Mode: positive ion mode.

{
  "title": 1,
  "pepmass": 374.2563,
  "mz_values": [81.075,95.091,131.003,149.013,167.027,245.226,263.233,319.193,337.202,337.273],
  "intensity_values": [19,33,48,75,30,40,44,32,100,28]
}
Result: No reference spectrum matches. Formula: undetermined. Elutes at 465 s.

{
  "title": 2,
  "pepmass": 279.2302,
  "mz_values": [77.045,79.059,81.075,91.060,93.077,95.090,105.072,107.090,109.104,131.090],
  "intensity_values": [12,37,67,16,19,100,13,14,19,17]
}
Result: Composition C18H31O2+; not identified further. This scan alone may not settle the call. Much of the strong signal is not assigned to this ion. Elutes at 478 s.

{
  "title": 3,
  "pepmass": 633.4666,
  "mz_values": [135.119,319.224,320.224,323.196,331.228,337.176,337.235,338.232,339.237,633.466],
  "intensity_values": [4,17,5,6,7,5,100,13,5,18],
  "ion": ["","C18H32NaO3+","","","","","C18H34NaO4+","","","C36H66NaO7+ precursor"]
}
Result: Tentative composition C36H66NaO7+. This scan alone may not settle the call. Elutes at 482 s.

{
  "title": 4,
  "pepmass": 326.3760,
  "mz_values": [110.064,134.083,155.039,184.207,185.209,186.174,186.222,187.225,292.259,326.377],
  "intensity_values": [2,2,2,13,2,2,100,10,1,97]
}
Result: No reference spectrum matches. Ranked ion formulas (unconfirmed): C22H48N+ (50% of fragment height). Assuming C22H48N+: main product ions: 186.222 C12H28N+, 184.207 C12H26N+. Elutes at 487 s.

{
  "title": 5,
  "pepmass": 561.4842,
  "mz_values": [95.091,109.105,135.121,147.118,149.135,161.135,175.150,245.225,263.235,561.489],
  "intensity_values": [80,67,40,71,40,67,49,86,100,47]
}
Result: Tentative composition C36H65O4+. This ion alone may not settle the call. Much of the strong signal is not assigned to this ion. Elutes at 501 s.

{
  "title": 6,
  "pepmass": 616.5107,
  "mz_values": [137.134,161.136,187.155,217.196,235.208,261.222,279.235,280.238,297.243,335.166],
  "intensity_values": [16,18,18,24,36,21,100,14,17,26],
  "ion": ["C10H17+","","","C16H25+","C16H27O+","C18H29O+","C18H31O2+","","C18H33O3+",""]
}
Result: Tentative composition C35H70NO7+. Elutes at 508 s.

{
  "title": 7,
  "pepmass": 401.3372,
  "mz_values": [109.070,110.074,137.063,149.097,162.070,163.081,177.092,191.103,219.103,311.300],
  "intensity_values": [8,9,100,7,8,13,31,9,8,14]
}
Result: Tentative composition C27H45O2+. This scan alone may not settle the call. Much of the strong signal is not assigned to this ion. Elutes at 522 s.

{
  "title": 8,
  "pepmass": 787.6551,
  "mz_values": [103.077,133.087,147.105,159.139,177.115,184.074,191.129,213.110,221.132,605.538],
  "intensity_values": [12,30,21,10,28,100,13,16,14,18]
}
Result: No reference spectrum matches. Formula: undetermined. By mass alone: 103.077 C5H11O2+. Elutes at 529 s.

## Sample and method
Sample origin: Mus musculus
MS platform: maXis 4G
Extract: methanol-water (7:3)
Treatment: taurocholic acid gavage
Material: feces
Time: time point 2
Study: Bile acids gavage experiment
Tags: bile acids, mice
